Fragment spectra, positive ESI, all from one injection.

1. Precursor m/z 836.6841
283.263, 100 C18H35O2+
255.232, 82 C16H31O2+
836.682, 57 precursor
311.295, 47 C20H39O2+
284.267, 26
312.300, 18
227.201, 16 C14H27O2+
256.238, 14
228.204, 7
357.149, 5
695.468, 4
579.380, 4
95.087, 4
649.461, 4
229.209, 3
680.489, 3
679.476, 3
413.214, 3
566.388, 3
285.130, 3
227.239, 2
662.551, 2
Best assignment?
Ion formula probably C46H94NO11+. It comes off at 8.9 min.
Structure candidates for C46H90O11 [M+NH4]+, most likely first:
CCCCCCCCCCCCCCCCCC(=O)OCCOCCOCCOCCOCCOCCOCCOCCOC(=O)CCCCCCCCCCC, p=51%
not listed, p=49%

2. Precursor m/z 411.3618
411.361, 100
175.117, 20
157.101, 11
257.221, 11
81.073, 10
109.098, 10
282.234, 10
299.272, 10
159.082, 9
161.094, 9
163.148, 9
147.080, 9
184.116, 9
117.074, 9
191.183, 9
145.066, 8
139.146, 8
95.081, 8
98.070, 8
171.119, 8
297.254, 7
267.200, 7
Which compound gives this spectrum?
Ion formula probably C29H47O+. A better scan would help confirm this. It comes off at 9.0 min.

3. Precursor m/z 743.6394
283.263, 100 C18H35O2+
311.296, 85 C20H39O2+
312.299, 19
284.268, 17
309.282, 3
313.304, 3
310.281, 2
What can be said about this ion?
Ion formula probably C44H87O8+. It comes off at 9.0 min.
Structure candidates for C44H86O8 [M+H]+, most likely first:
CCCCCCCCCCCCCCCCCC(=O)OCCOCCOCCOCCOCCOC(=O)CCCCCCCCCCCCCCC, p=45%
not listed, p=55%

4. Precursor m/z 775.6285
283.263, 100 C18H35O2+
255.232, 90 C16H31O2+
311.295, 62 C20H39O2+
227.200, 41 C14H27O2+
256.239, 17
312.302, 15
284.266, 13
228.203, 7
339.331, 5
175.136, 5
299.260, 4
313.298, 4
309.280, 3
340.256, 3
651.416, 3
127.110, 2
772.000, 2
204.172, 2
435.364, 2
95.086, 2
296.262, 2
521.383, 2
What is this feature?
Ion formula probably C44H87O10+. Another ion of the same compound would help confirm this. It comes off at 9.1 min.

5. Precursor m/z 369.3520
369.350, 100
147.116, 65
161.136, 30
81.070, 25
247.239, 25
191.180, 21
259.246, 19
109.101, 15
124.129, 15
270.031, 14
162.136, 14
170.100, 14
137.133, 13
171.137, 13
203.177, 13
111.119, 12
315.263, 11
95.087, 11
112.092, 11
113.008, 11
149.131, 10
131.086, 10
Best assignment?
Composition C27H45+; not identified further. It comes off at 9.1 min.

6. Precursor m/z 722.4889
663.456, 100 C42H64O4P+
495.265, 65 C30H40O4P+
439.204, 56 C26H32O4P+
327.079, 49
664.458, 40
607.391, 28 C38H56O4P+
496.273, 22 C30H41O4P+•
551.327, 21 C34H48O4P+
608.398, 16
383.144, 15
251.048, 13
328.085, 8
440.215, 8
665.458, 8
363.176, 7
552.335, 6
685.432, 5
384.140, 5
663.321, 4
497.261, 4
147.117, 3
609.417, 2
Annotation?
Ion formula probably C44H69NO5P+. It comes off at 9.3 min.

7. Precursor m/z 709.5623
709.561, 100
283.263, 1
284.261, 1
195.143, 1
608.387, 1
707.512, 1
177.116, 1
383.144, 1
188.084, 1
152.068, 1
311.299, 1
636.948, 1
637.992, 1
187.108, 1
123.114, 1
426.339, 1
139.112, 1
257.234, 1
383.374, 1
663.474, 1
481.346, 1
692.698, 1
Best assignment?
Ion formula probably C42H77O8+. A better scan would help confirm this. It comes off at 9.3 min.

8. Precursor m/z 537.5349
282.280, 100 C18H36NO+
299.308, 77
537.535, 60
281.296, 32 C18H37N2+
283.286, 28
300.316, 7
301.309, 3
309.317, 2
519.521, 2
Identity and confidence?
Tentatively N-[2-(hexadecanoylamino)ethyl]hexadecanamide, CCCCCCCCCCCCCCCC(=O)NCCNC(=O)CCCCCCCCCCCCCCC or a related isomer (C34H68N2O2, [M+H]+). Likely class: Fatty Acyls. It comes off at 9.4 min.
Structure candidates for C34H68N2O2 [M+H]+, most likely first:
N-[2-(hexadecanoylamino)ethyl]hexadecanamide, CCCCCCCCCCCCCCCC(=O)NCCNC(=O)CCCCCCCCCCCCCCC, p=67%
not listed, p=33%

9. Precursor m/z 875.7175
311.296, 100 C20H39O2+
283.264, 98 C18H35O2+
312.300, 20
284.268, 19
285.274, 2
Which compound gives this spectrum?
Tentatively CCCCCCCCCCCCCCCCCC(=O)OCCOCCOCCOCCOCCOCCOCCOCCOC(=O)CCCCCCCCCCCCCCC or a related isomer (C50H98O11, [M+H]+). It comes off at 10.0 min.
Structure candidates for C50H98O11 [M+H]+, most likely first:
CCCCCCCCCCCCCCCCCC(=O)OCCOCCOCCOCCOCCOCCOCCOCCOC(=O)CCCCCCCCCCCCCCC, p=40%
not listed, p=60%

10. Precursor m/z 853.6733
853.673, 100 precursor
283.263, 6 C18H35O2+
311.292, 4 C20H39O2+
284.269, 3
850.727, 2
312.294, 2
849.717, 2
807.995, 1
851.721, 1
569.398, 1 C30H58NaO8+
117.094, 1
175.128, 1
597.435, 1 C32H62NaO8+
299.266, 1
Identity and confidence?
Tentatively CCCCCCCCCCCCCCCCCC(=O)OCCOCCOCCOCCOCCOCCOCCOC(=O)CCCCCCCCCCCCCCC or a related isomer (C48H94O10, [M+Na]+). Likely class: Glycerolipids. Another ion of the same compound would help confirm this. It comes off at 10.0 min.

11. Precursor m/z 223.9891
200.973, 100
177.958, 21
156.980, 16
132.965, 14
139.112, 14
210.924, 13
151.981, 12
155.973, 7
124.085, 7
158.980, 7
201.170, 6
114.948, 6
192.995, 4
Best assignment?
Reads as inorganic or metal-containing ion. It comes off at 10.2 min.

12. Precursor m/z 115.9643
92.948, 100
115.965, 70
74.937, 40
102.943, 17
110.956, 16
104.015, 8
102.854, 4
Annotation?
Reads as inorganic or metal-containing ion. It comes off at 10.2 min.

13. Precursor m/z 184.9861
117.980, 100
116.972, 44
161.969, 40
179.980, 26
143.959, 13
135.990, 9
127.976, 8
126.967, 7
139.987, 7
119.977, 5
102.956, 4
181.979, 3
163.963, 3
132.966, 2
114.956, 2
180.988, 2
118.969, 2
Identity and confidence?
Reads as inorganic or metal-containing ion. It comes off at 10.2 min.

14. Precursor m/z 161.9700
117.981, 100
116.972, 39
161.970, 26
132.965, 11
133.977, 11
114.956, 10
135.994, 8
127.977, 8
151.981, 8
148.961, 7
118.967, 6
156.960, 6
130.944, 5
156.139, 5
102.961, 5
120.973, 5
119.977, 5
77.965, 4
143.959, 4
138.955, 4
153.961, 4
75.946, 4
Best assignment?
Reads as inorganic or metal-containing ion. It comes off at 10.2 min.

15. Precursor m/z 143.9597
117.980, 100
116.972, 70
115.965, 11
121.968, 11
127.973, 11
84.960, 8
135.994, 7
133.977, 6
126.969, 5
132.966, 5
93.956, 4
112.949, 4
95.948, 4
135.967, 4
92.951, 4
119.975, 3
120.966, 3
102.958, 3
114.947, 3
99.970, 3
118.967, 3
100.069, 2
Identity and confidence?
Reads as inorganic or metal-containing ion. It comes off at 10.2 min.

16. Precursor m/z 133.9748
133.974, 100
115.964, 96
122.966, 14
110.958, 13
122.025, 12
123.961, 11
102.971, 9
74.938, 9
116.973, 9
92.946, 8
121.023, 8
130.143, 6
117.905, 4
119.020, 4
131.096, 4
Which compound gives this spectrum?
Reads as inorganic or metal-containing ion. A better scan would help confirm this. It comes off at 10.3 min.

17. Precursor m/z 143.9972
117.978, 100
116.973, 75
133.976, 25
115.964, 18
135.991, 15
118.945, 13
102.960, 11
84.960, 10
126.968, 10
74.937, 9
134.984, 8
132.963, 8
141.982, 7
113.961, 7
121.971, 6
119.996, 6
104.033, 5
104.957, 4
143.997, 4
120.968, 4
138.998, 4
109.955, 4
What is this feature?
Reads as inorganic or metal-containing ion. It comes off at 10.3 min.

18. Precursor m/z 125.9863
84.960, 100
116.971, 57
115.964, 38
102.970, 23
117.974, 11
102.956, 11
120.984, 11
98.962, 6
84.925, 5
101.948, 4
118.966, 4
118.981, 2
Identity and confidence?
Reads as inorganic or metal-containing ion. It comes off at 10.3 min.

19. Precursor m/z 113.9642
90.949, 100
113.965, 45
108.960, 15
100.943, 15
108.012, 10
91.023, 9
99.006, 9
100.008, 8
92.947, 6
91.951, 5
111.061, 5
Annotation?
Reads as inorganic or metal-containing ion. It comes off at 10.3 min.

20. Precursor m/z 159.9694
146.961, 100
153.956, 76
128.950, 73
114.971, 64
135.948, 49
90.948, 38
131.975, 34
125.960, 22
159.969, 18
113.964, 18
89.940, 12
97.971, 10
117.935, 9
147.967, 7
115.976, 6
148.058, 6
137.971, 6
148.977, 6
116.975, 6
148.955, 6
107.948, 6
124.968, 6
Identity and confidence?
Reads as inorganic or metal-containing ion. It comes off at 10.3 min.

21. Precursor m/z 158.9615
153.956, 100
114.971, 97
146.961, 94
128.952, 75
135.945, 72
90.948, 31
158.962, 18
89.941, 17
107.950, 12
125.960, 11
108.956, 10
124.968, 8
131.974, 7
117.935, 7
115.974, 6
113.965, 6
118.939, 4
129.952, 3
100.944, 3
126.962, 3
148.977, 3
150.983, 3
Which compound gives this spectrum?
Reads as inorganic or metal-containing ion. It comes off at 10.4 min.

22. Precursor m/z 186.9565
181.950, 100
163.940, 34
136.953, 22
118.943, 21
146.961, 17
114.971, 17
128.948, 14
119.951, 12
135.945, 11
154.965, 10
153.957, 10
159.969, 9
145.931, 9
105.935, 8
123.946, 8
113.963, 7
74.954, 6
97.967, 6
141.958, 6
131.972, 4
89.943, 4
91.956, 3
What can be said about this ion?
Reads as inorganic or metal-containing ion. It comes off at 10.4 min.

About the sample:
Species: Homo sapiens
Mass spectrometer: maXis
Extract: 90% ethanol
Material: feces (swab extract)
Study: AMG 500 09202016
MassIVE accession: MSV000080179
